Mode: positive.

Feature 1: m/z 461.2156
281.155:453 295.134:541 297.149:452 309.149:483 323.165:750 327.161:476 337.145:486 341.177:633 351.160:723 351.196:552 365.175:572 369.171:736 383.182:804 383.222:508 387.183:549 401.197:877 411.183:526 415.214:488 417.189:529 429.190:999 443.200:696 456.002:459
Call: Ion formula C25H33O8+; adduct and structure open. This scan alone may not settle the call. Retention time: 8.1 min.

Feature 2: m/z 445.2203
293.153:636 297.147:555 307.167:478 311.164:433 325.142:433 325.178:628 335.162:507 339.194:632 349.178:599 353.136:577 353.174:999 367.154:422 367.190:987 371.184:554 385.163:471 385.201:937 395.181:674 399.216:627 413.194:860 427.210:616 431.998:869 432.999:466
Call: Ion formula C25H33O7+; adduct and structure open. This scan alone may not settle the call. Estimated probability 0.94. Retention time: 8.6 min.
Peak formulas, by exact mass: 293.153 C20H21O2+; 297.147 C19H21O3+; 311.164 C20H23O3+; 325.142 C20H21O4+; 325.178 C21H25O3+; 335.162 C22H23O3+; 339.194 C22H27O3+; 349.178 C23H25O3+; 353.174 C22H25O4+; 367.154 C22H23O5+; 367.190 C23H27O4+; 371.184 C22H27O5+; 385.163 C22H25O6+; 385.201 C23H29O5+; 399.216 C24H31O5+; 413.194 C24H29O6+; 427.210 C25H31O6+

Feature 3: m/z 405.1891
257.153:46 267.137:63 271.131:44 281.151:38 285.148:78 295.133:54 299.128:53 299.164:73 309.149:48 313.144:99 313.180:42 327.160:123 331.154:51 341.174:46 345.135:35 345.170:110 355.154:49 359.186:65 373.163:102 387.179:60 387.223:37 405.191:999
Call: C22H29O7+; most likely C22H28O7 as [M+H]+. No structure assigned. Estimated probability 0.90. Retention time: 7.7 min.
Peak formulas, by exact mass: 257.153 C17H21O2+; 267.137 C18H19O2+; 271.131 C17H19O3+; 281.151 C19H21O2+; 285.148 C18H21O3+; 299.128 C18H19O4+; 299.164 C19H23O3+; 313.180 C20H25O3+; 341.174 C21H25O4+; 355.154 C21H23O5+; 373.163 C21H25O6+; 387.179 C22H27O6+; 405.191 C22H29O7+ (precursor)

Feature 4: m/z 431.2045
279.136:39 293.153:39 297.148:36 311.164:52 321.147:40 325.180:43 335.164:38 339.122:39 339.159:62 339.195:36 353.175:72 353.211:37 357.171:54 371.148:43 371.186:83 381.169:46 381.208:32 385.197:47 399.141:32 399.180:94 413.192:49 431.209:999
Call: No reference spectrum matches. No formula scored well. Losses from the precursor: H2O to 413.192, CH2O2 to 385.197. Retention time: 8.2 min.

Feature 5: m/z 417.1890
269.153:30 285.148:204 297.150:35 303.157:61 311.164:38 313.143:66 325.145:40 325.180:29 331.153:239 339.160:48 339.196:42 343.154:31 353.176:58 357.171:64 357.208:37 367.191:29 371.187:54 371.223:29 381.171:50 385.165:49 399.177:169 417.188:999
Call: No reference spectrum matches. No formula scored well. Losses from the precursor: H2O to 399.177. Retention time: 8.3 min.

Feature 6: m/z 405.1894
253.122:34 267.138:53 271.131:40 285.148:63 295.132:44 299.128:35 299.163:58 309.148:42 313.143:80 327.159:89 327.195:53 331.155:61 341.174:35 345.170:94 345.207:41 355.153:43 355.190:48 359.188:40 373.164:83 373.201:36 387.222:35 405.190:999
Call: C22H29O7+; most likely C22H28O7 as [M+H]+. No structure assigned. Estimated probability 0.89. Retention time: 8.2 min.
Peak formulas, by exact mass: 253.122 C17H17O2+; 267.138 C18H19O2+; 271.131 C17H19O3+; 285.148 C18H21O3+; 295.132 C19H19O3+; 299.163 C19H23O3+; 309.148 C20H21O3+; 313.143 C19H21O4+; 327.159 C20H23O4+; 327.195 C21H27O3+; 341.174 C21H25O4+; 345.170 C20H25O5+; 355.153 C21H23O5+; 373.164 C21H25O6+; 405.190 C22H29O7+ (precursor)

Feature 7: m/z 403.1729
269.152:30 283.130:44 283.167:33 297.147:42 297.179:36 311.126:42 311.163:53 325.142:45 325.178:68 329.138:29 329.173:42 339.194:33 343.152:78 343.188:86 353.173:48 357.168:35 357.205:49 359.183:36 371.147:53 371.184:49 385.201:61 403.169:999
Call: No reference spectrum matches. Formula candidates: C22H27O7+ 0.59. If right, neutral C22H26O7, [M+H]+. Under C22H27O7+: fragment formulas: 371.147 C21H23O6+, 359.183 C21H27O5+, 357.168 C21H25O5+, 343.152 C20H23O5+, 329.173 C20H25O4+, 329.138 C19H21O5+, 325.178 C21H25O3+, 325.142 C20H21O4+, 311.163 C20H23O3+, 311.126 C19H19O4+, 297.147 C19H21O3+, 283.167 C19H23O2+, 269.152 C18H21O2+. Losses from the precursor: CH4O to 371.147, CO2 to 359.183, CH2O2 to 357.168, C2H4O2 to 343.152. Retention time: 8.2 min.

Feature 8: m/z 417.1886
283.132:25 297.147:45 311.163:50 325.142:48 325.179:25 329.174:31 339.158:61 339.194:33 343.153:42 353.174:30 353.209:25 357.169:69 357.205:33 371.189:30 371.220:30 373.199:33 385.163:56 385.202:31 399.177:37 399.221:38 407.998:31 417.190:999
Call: Tentative composition C23H29O7+. May be an in-source fragment. Estimated probability 0.85. Retention time: 7.9 min.
Peak formulas, by exact mass: 283.132 C18H19O3+; 297.147 C19H21O3+; 311.163 C20H23O3+; 325.142 C20H21O4+; 325.179 C21H25O3+; 329.174 C20H25O4+; 339.158 C21H23O4+; 339.194 C22H27O3+; 343.153 C20H23O5+; 353.174 C22H25O4+; 357.169 C21H25O5+; 373.199 C22H29O5+; 385.163 C22H25O6+; 399.177 C23H27O6+; 417.190 C23H29O7+ (precursor)

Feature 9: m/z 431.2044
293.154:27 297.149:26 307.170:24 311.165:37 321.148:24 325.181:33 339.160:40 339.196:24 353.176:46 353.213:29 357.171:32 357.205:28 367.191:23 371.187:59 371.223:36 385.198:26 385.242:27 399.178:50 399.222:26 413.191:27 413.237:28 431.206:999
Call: Tentative composition C24H31O7+. This scan alone may not settle the call. Retention time: 8.6 min.

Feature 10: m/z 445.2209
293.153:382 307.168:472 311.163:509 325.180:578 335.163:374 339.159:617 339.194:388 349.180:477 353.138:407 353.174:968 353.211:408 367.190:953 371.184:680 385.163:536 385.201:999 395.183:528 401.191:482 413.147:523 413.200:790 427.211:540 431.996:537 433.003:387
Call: Ion formula C25H33O7+; adduct and structure open. This scan alone may not settle the call. Estimated probability 0.95. Retention time: 8.4 min.
Peak formulas, by exact mass: 293.153 C20H21O2+; 307.168 C21H23O2+; 311.163 C20H23O3+; 335.163 C22H23O3+; 339.159 C21H23O4+; 339.194 C22H27O3+; 349.180 C23H25O3+; 353.174 C22H25O4+; 353.211 C23H29O3+; 367.190 C23H27O4+; 371.184 C22H27O5+; 385.163 C22H25O6+; 385.201 C23H29O5+; 395.183 C24H27O5+; 427.211 C25H31O6+

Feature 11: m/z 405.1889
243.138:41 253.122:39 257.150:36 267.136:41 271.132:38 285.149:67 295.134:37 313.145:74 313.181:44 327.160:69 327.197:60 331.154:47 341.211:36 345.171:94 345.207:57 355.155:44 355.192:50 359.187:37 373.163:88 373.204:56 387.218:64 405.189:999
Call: Tentative composition C22H29O7+. This scan alone may not settle the call. Retention time: 8.5 min.

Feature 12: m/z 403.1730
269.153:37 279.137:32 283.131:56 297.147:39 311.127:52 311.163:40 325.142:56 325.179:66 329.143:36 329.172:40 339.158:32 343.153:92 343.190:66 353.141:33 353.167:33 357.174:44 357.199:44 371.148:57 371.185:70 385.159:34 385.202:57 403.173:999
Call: C22H27O7+; most likely C22H26O7 as [M+H]+. No structure assigned. This scan alone may not settle the call. Estimated probability 0.71. Retention time: 7.7 min.
Peak formulas, by exact mass: 269.153 C18H21O2+; 279.137 C19H19O2+; 283.131 C18H19O3+; 297.147 C19H21O3+; 311.127 C19H19O4+; 311.163 C20H23O3+; 325.142 C20H21O4+; 325.179 C21H25O3+; 339.158 C21H23O4+; 343.153 C20H23O5+; 371.148 C21H23O6+; 403.173 C22H27O7+ (precursor)

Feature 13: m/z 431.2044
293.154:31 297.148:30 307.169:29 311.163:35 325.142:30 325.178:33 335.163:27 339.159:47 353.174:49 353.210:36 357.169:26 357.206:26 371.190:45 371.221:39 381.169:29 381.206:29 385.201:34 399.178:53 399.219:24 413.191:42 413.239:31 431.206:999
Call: Tentative composition C24H31O7+. This scan alone may not settle the call. Estimated probability 0.84. Retention time: 8.6 min.
Peak formulas, by exact mass: 297.148 C19H21O3+; 311.163 C20H23O3+; 325.142 C20H21O4+; 325.178 C21H25O3+; 335.163 C22H23O3+; 339.159 C21H23O4+; 353.174 C22H25O4+; 353.210 C23H29O3+; 357.169 C21H25O5+; 357.206 C22H29O4+; 381.169 C23H25O5+; 399.178 C23H27O6+; 431.206 C24H31O7+ (precursor)

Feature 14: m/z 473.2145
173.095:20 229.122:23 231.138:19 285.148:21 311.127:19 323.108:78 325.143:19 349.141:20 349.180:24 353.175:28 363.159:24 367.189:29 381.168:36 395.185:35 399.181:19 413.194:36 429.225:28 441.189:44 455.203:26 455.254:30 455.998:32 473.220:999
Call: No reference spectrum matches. No formula scored well. Losses from the precursor: H2O to 455.203, C2H4O2 to 413.194. Retention time: 8.3 min.

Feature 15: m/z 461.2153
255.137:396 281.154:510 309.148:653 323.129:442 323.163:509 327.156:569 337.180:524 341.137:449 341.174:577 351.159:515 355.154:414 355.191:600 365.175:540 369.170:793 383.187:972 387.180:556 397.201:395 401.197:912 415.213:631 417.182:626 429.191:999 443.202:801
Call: Tentative composition C25H33O8+. Retention time: 7.9 min.

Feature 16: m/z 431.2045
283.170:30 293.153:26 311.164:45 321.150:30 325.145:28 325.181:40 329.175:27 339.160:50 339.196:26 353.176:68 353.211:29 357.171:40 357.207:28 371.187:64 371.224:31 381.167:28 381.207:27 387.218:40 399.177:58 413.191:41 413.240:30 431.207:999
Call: Ion formula C24H31O7+; adduct and structure open. This scan alone may not settle the call. Retention time: 8.5 min.

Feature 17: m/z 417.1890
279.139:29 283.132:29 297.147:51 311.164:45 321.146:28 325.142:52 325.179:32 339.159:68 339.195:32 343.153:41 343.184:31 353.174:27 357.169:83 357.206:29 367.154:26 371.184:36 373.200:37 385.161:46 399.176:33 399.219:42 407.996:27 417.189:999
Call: Tentative composition C23H29O7+. May be an in-source fragment. Estimated probability 0.81. Retention time: 7.9 min.
Peak formulas, by exact mass: 283.132 C18H19O3+; 297.147 C19H21O3+; 311.164 C20H23O3+; 321.146 C21H21O3+; 325.142 C20H21O4+; 325.179 C21H25O3+; 339.159 C21H23O4+; 339.195 C22H27O3+; 343.153 C20H23O5+; 353.174 C22H25O4+; 357.169 C21H25O5+; 371.184 C22H27O5+; 373.200 C22H29O5+; 417.189 C23H29O7+ (precursor)

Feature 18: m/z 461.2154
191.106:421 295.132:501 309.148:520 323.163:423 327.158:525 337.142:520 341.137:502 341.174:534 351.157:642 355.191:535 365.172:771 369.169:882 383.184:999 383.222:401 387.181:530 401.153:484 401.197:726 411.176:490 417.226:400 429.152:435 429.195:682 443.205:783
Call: Tentative composition C25H33O8+. This scan alone may not settle the call. Estimated probability 0.90. Retention time: 7.8 min.
Peak formulas, by exact mass: 191.106 C12H15O2+; 295.132 C19H19O3+; 309.148 C20H21O3+; 323.163 C21H23O3+; 327.158 C20H23O4+; 341.137 C20H21O5+; 341.174 C21H25O4+; 351.157 C22H23O4+; 365.172 C23H25O4+; 369.169 C22H25O5+; 383.184 C23H27O5+; 417.226 C24H33O6+; 443.205 C25H31O7+

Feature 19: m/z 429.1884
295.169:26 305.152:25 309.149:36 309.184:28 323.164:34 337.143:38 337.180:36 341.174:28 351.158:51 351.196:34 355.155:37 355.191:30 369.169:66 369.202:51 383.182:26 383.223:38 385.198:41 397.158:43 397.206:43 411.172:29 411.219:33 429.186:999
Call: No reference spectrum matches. Formula candidates: C22H30NaO7+ 0.09. Losses from the precursor: CO2 to 385.198, CH2O2 to 383.182. Retention time: 8.3 min.

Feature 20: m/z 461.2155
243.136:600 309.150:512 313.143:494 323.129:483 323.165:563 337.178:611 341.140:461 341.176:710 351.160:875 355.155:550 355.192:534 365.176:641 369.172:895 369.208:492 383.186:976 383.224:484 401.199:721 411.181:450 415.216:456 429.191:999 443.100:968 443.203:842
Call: Ion formula C25H33O8+; adduct and structure open. This scan alone may not settle the call. Retention time: 8.1 min.

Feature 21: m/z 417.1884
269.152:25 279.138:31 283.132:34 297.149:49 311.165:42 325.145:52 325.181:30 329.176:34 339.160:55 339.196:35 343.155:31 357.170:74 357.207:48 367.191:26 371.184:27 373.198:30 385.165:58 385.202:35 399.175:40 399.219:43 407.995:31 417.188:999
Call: Tentative composition C23H29O7+. May be an in-source fragment. Retention time: 8.2 min.

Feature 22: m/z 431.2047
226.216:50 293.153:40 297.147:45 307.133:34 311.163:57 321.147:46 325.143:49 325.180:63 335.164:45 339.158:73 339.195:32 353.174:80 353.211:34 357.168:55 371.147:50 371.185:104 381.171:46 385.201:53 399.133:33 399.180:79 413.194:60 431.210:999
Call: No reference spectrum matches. Formula candidates: C24H31O7+ 0.90. If right, neutral C24H30O7, [M+H]+. Under C24H31O7+: main product ions: 413.194 C24H29O6+, 399.180 C23H27O6+, 371.185 C22H27O5+, 371.147 C21H23O6+, 357.168 C21H25O5+, 353.211 C23H29O3+, 353.174 C22H25O4+, 339.195 C22H27O3+, 339.158 C21H23O4+, 335.164 C22H23O3+, 325.180 C21H25O3+, 325.143 C20H21O4+, 321.147 C21H21O3+, 311.163 C20H23O3+, 297.147 C19H21O3+, 293.153 C20H21O2+. Losses from the precursor: H2O to 413.194. Retention time: 8.0 min.

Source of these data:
Source given for the study: environmental samples
Instrument: Q Exactive
Study design: Deep (>500 m) Pacific Ocean seawater samples from several sites were analysed for refractory dissolved organic matter by untargeted mass spectrometry. The design is descriptive across sampling sites, with blanks and standards as controls.
Material: deep seawater dissolved organic matter
Setting: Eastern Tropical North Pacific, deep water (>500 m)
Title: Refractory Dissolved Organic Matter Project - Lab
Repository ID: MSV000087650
